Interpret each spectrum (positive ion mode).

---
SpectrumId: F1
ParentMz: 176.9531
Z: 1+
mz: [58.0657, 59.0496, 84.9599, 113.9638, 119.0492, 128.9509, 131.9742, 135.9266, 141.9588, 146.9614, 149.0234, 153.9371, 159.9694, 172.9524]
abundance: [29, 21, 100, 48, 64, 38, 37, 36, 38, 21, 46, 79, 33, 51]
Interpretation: Reads as inorganic or metal-containing ion. (p = 0.80). RT 7.8 min.

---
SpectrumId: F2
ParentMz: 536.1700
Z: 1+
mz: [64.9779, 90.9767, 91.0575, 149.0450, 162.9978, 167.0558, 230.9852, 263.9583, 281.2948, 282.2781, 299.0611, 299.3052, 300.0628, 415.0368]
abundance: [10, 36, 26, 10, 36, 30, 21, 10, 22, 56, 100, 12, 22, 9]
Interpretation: Reads as siloxane background ion. This scan alone may not settle the call. (p = 0.83). RT 7.7 min.

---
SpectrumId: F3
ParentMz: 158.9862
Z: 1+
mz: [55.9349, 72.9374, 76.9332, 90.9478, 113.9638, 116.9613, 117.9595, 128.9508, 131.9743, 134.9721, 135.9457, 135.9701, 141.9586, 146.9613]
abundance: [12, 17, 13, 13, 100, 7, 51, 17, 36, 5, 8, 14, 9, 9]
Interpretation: Reads as inorganic or metal-containing ion. (p = 0.80). RT 7.8 min.

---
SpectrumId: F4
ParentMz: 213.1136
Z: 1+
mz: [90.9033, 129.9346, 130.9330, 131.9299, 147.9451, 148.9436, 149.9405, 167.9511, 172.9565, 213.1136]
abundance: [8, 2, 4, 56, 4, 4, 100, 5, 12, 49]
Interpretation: Reads as inorganic or metal-containing ion. (p = 0.80). RT 7.7 min.

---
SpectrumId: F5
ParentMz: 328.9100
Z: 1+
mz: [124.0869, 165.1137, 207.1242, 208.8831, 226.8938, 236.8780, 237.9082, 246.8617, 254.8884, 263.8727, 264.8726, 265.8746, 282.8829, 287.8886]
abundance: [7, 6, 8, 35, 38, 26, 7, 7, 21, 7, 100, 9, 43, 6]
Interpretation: Reads as inorganic or metal-containing ion. (p = 0.80). RT 7.8 min.

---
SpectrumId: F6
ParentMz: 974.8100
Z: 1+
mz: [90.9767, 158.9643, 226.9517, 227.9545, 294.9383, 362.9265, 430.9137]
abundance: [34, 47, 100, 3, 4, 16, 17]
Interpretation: Probably not a sample metabolite as such: salt cluster ion, C14H10O24F6Na13+. (p = 0.88). RT 7.7 min.

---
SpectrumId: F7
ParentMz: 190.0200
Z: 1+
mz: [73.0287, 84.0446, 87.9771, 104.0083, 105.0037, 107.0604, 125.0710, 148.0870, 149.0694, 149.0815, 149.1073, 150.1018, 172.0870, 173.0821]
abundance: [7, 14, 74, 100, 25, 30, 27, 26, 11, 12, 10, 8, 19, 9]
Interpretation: No formula scored well. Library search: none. RT 7.6 min.

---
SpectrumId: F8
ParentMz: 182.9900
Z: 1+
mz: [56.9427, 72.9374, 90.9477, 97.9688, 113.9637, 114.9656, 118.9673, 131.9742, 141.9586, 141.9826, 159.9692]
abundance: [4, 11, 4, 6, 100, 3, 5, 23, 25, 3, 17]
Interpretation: Reads as inorganic or metal-containing ion. (p = 0.80). RT 7.7 min.

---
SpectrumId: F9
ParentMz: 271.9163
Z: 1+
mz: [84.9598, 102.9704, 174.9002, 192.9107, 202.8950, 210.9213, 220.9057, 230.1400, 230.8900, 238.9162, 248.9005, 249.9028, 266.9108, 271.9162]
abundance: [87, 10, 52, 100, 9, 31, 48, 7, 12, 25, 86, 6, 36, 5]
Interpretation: Reads as inorganic or metal-containing ion. (p = 0.80). RT 7.8 min.

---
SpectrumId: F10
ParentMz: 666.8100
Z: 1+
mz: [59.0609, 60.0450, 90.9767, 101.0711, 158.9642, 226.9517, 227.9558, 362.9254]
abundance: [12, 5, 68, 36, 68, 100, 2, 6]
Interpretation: Reads as inorganic or metal-containing ion. (p = 0.80). RT 7.7 min.

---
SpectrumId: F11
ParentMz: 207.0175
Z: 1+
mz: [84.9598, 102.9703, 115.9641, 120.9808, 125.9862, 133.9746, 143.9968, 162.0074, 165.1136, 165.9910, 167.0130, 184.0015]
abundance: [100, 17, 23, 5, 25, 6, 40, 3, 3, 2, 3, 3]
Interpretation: Reads as inorganic or metal-containing ion. (p = 0.80). RT 7.8 min.

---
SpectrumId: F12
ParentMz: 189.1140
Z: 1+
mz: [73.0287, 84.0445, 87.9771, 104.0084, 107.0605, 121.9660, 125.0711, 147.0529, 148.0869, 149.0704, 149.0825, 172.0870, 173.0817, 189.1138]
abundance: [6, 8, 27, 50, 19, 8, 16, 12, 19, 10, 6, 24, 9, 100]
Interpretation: Ion formula probably C10H13N4+. RT 7.7 min.

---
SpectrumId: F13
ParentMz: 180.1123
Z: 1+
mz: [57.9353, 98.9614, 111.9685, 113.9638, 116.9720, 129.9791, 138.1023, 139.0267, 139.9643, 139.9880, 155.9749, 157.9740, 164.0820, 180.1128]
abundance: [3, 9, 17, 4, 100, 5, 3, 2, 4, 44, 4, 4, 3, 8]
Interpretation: Ion formula probably C9H14N3O+. This scan alone may not settle the call. Some main peaks are unassigned, so the spectrum may be mixed. RT 7.7 min.

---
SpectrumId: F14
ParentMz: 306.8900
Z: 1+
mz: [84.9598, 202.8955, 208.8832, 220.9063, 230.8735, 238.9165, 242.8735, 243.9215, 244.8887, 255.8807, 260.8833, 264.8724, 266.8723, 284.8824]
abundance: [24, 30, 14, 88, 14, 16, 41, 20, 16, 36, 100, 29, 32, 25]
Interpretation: Reads as inorganic or metal-containing ion. (p = 0.80). RT 7.7 min.

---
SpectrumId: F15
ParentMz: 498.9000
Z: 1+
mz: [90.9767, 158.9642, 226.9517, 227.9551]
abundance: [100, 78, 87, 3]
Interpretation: Probably not a sample metabolite as such: salt cluster ion, C7H3O10F6Na6+. (p = 0.96). RT 7.7 min.

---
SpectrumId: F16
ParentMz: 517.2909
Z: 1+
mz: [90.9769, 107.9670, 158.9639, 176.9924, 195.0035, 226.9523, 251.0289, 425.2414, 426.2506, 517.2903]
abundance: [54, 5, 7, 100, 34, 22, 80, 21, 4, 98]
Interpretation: A weak lead: LPG O-18:2, C24H47O8P, [M+Na]+. (p = 0.66). RT 7.7 min.
Peak assignments: m/z 176.9924 C3H7NaO5P+; m/z 195.0035 C3H9NaO6P+; m/z 251.0289 C6H13NaO7P+; m/z 425.2414 C21H39NaO5P+ loss of C3H8O3; m/z 517.2903 precursor

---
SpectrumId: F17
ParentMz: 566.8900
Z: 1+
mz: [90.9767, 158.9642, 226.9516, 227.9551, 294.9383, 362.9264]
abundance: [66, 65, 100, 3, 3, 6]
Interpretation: Reads as inorganic or metal-containing ion. (p = 0.80). RT 7.7 min.

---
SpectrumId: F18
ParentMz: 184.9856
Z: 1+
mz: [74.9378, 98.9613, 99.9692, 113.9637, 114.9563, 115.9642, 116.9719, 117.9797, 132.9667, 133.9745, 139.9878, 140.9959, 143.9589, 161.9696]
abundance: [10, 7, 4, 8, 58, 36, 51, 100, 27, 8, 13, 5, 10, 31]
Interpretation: Reads as inorganic or metal-containing ion. (p = 0.80). RT 7.7 min.

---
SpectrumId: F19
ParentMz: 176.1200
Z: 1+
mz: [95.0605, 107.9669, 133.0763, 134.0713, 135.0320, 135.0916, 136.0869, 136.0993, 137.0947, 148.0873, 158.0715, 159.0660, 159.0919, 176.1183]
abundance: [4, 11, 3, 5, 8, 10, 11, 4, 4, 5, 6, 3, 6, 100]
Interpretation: Ion formula probably C10H14N3+. (p = 0.88). RT 7.7 min.
Peak assignments: m/z 95.0605 C5H7N2+ loss of C5H7N; m/z 133.0763 C8H9N2+ loss of C2H5N; m/z 134.0713 C7H8N3+ loss of C3H6; m/z 135.0916 C8H11N2+ loss of C2H3N; m/z 136.0869 C7H10N3+ loss of C3H4; m/z 136.0993 C8H12N2+•; m/z 137.0947 C7H11N3+•; m/z 148.0873 C8H10N3+ loss of C2H4; m/z 159.0919 C10H11N2+ loss of NH3; m/z 176.1183 precursor

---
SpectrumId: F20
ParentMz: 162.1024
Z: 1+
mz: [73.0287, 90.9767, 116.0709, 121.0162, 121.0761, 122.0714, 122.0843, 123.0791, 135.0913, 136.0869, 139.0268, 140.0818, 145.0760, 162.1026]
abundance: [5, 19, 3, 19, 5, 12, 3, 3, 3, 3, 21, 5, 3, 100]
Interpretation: Composition C9H12N3+; not identified further. This scan alone may not settle the call. RT 7.6 min.

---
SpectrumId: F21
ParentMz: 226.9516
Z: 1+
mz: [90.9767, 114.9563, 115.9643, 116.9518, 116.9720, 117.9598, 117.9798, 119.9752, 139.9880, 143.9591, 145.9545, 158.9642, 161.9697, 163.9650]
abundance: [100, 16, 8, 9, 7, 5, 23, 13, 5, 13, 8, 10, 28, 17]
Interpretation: Reads as inorganic or metal-containing ion. (p = 0.80). RT 7.7 min.

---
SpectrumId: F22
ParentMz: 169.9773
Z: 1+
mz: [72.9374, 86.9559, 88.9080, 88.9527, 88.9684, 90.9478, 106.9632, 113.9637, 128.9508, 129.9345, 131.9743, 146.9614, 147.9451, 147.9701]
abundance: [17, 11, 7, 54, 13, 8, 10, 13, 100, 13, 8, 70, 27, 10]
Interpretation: Reads as inorganic or metal-containing ion. (p = 0.80). RT 7.8 min.

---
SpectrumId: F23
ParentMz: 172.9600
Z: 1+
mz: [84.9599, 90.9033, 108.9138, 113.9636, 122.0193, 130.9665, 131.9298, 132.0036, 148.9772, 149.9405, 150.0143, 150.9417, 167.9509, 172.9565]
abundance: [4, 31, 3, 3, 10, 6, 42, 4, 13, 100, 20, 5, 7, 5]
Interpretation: Reads as inorganic or metal-containing ion. (p = 0.80). RT 7.8 min.

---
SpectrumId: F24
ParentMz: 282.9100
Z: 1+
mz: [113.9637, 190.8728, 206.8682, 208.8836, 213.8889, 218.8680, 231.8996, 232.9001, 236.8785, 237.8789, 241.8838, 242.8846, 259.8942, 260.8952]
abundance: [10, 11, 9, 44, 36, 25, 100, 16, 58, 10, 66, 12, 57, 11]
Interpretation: Reads as inorganic or metal-containing ion. (p = 0.80). RT 7.7 min.

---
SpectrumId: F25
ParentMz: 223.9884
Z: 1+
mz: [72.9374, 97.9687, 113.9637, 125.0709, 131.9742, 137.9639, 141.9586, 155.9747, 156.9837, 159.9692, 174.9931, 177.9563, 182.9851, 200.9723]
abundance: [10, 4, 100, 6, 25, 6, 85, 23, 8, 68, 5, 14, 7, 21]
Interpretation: Reads as inorganic or metal-containing ion. (p = 0.80). RT 7.7 min.

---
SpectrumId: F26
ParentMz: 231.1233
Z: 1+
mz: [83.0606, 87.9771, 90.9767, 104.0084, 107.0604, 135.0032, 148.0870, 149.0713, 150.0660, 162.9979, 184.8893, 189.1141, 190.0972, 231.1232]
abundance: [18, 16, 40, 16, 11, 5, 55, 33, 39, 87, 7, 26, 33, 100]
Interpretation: Composition C12H15N4O+; not identified further. This scan alone may not settle the call. (p = 0.96). RT 7.6 min.
Peak assignments: m/z 83.0606 C4H7N2+; m/z 107.0604 C6H7N2+; m/z 148.0870 C8H10N3+ loss of C4H5NO; m/z 149.0713 C8H9N2O+ loss of C4H6N2; m/z 150.0660 C7H8N3O+ loss of C5H7N; m/z 189.1141 C10H13N4+ loss of C2H2O; m/z 190.0972 C10H12N3O+ loss of C2H3N; m/z 231.1232 precursor

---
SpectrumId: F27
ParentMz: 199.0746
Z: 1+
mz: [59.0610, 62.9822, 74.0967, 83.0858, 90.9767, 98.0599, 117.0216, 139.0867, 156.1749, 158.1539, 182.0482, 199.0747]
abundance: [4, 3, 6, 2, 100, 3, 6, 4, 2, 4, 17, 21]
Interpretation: Precursor loses NH3 to 182.0482. Small ions: 74.0967 C4H12N+. No formula scored well. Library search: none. RT 7.7 min.

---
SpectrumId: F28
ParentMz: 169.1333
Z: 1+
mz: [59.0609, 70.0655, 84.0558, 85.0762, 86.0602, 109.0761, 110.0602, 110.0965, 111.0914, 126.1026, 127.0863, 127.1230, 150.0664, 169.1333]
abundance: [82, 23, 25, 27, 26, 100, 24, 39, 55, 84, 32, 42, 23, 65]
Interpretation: C9H17N2O+; most likely C9H16N2O as [M+H]+. No structure assigned. (p = 0.82). RT 7.7 min.
Peak assignments: m/z 59.0609 C2H7N2+; m/z 70.0655 C4H8N+ loss of C5H9NO; m/z 85.0762 C4H9N2+ loss of C5H8O; m/z 86.0602 C4H8NO+ loss of C5H9N; m/z 109.0761 C6H9N2+ loss of C3H8O; m/z 110.0602 C6H8NO+ loss of C3H9N; m/z 110.0965 C7H12N+ loss of C2H5NO; m/z 111.0914 C6H11N2+ loss of C3H6O; m/z 127.0863 C6H11N2O+ loss of C3H6; m/z 127.1230 C7H15N2+ loss of C2H2O; m/z 169.1333 precursor

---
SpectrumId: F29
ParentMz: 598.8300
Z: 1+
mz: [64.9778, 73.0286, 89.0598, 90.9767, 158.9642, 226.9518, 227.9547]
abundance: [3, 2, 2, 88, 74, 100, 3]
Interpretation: Reads as inorganic or metal-containing ion. (p = 0.80). RT 7.7 min.

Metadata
Species: Rattus norvegicus
Acquired on: Q Exactive
Run details: material: feces
Title: ONR RatStudy
Tags: Sleep Deprivation
Repository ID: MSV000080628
